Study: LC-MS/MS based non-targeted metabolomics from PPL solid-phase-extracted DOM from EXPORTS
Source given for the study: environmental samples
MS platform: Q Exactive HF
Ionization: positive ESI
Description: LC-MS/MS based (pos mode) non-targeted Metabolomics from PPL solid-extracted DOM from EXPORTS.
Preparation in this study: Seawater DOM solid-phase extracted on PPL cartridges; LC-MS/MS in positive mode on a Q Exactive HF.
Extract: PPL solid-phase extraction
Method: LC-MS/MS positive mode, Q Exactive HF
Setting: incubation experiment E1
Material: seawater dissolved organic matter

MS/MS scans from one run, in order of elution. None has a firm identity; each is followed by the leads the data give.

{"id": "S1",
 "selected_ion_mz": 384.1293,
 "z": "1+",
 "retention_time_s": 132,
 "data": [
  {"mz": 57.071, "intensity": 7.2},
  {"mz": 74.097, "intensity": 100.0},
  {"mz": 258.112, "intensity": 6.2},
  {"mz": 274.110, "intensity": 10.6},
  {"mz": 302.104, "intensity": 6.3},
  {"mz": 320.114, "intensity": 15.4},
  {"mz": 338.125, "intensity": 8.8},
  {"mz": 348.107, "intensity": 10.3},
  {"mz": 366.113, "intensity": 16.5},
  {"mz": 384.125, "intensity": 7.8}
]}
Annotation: Best ion formula, uncertain: C17H22NO9+. Estimated probability 0.72.
Peak assignments: 338.125 C16H20NO7+ (loss of CH2O2) | 320.114 C16H18NO6+ (loss of CH2O2 + H2O) | 302.104 C16H16NO5+ (loss of CH6O4) | 74.097 C4H12N+ | 57.071 C4H9+

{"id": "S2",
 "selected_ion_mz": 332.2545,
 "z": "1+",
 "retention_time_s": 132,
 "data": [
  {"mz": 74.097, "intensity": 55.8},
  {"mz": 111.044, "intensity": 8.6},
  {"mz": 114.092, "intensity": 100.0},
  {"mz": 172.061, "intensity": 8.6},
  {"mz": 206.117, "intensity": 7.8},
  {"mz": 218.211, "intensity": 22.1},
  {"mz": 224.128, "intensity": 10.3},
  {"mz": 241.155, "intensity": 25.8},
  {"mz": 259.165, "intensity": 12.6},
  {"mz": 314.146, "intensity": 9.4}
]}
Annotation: Best ion formula, uncertain: C16H34N3O4+. Estimated probability 0.57.
Peak assignments: 259.165 C12H23N2O4+ (loss of C4H11N) | 172.061 C7H10NO4+ | 114.092 C6H12NO+ | 111.044 C6H7O2+ | 74.097 C4H12N+

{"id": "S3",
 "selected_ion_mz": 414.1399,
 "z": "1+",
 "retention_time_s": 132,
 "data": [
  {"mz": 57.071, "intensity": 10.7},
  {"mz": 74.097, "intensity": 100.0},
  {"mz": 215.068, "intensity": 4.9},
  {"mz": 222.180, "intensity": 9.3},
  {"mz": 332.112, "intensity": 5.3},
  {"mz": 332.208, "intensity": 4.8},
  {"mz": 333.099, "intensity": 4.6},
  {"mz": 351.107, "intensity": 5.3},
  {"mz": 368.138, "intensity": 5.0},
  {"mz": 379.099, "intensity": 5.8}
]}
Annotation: Small ions: 74.097 C4H12N+, 57.071 C4H9+. No confident formula. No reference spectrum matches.
